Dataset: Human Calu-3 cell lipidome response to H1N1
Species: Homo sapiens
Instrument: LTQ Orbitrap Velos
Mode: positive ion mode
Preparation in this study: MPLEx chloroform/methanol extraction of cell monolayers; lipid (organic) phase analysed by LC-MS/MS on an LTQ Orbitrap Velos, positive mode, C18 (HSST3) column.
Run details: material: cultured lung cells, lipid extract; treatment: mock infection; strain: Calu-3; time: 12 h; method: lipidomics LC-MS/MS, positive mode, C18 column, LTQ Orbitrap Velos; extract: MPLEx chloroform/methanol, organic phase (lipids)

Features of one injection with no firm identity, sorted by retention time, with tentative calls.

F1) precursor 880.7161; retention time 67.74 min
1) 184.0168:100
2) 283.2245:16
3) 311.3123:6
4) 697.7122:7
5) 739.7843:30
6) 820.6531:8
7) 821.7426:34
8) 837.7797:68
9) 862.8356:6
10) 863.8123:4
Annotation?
Best ion formula, uncertain: C52H99NO7P+.

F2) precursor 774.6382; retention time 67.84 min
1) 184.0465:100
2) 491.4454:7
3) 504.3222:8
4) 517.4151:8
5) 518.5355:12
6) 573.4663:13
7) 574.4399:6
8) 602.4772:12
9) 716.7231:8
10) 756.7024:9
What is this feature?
Best ion formula, uncertain: C44H89NO7P+.

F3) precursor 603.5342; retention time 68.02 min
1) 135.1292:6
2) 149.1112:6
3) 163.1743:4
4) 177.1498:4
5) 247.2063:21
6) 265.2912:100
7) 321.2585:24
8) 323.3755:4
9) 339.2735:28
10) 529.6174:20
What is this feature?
The ion is C39H71O4+. A better scan would help confirm this.

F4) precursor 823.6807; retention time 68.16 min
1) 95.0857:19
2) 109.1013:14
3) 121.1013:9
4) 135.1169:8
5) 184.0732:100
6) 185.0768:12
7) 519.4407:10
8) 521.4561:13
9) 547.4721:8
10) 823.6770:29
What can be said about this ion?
Small ions: 135.1169 C10H15+, 121.1013 C9H13+, 109.1013 C8H13+, 95.0857 C7H11+.

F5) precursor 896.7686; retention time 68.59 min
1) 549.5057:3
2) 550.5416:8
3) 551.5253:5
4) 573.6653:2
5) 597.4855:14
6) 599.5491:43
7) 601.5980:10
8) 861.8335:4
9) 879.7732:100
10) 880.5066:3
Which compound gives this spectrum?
The ion is C57H102NO6+. A better scan would help confirm this.

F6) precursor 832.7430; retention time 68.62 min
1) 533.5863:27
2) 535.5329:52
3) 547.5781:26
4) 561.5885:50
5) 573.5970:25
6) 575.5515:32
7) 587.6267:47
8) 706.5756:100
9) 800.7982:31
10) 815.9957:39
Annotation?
Best ion formula, uncertain: C52H98NO6+. A better scan would help confirm this.

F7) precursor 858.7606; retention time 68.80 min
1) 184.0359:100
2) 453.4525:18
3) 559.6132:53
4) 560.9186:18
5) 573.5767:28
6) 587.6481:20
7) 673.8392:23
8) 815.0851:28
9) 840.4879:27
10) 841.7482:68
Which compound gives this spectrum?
Best ion formula, uncertain: C54H100NO6+. A better scan would help confirm this.

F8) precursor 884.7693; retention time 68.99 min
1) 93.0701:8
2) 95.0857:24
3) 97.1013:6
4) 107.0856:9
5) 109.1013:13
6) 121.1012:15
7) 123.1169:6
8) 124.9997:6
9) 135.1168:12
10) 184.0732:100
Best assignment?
Small ions: 135.1168 C10H15+, 123.1169 C9H15+, 121.1012 C9H13+, 109.1013 C8H13+, 107.0856 C8H11+, 97.1013 C7H13+, 95.0857 C7H11+, 93.0701 C7H9+.

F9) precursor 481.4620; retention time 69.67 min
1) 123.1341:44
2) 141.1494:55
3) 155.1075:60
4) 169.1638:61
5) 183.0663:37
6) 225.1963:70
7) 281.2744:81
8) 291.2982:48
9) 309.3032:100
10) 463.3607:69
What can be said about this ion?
Small ions: 155.1075 C9H15O2+.

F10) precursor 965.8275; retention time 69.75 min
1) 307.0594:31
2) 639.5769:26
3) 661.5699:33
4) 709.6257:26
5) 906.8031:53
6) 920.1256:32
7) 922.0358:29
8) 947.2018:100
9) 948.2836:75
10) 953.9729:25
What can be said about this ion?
Best ion formula, uncertain: C61H109N2O6+. Another ion of the same compound would help confirm this.

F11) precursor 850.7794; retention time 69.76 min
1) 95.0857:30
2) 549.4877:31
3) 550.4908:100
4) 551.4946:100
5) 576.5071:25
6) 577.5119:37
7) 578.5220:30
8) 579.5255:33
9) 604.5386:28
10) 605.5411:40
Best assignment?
Small ions: 95.0857 C7H11+.

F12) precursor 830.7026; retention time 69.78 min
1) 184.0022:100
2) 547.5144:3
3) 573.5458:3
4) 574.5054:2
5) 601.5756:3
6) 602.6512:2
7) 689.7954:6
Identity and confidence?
Best ion formula, uncertain: C48H97NO7P+. A better scan would help confirm this.

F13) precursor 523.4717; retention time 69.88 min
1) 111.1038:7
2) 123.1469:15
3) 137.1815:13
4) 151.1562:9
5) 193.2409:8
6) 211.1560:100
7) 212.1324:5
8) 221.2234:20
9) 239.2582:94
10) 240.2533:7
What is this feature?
The ion is C33H63O4+. A better scan would help confirm this.

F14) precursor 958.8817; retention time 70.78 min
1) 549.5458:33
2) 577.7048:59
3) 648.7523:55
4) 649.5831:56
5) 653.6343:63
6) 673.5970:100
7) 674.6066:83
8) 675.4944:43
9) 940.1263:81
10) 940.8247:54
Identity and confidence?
The ion is C61H116NO6+.

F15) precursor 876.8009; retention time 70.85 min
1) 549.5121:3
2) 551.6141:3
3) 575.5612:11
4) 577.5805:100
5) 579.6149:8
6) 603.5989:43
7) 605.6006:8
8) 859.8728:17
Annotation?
The ion is C55H106NO6+. Class: Glycerolipids. A better scan would help confirm this.
